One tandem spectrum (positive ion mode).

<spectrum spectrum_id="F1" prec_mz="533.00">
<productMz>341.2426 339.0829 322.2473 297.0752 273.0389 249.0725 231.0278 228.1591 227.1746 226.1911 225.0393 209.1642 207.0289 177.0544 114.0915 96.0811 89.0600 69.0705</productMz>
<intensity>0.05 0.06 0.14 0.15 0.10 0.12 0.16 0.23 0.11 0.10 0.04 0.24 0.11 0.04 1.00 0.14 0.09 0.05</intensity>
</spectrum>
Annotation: Low-mass fragments fit 114.0915 C6H12NO+, 96.0811 C6H10N+, 89.0600 C4H9O2+. Eluted at 2.7 min.

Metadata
Source: Euphorbiaceae
Acquired on: Q-Exactive Plus
Preparation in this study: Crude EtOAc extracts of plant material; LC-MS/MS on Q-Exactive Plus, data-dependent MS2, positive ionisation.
Method: Q-Exactive Plus, ddMS2, positive mode
Setting: New Caledonia
Material: plant crude extract
Extract: ethyl acetate
Data set: New Caledonian Euphorbiaceae part2
Accession: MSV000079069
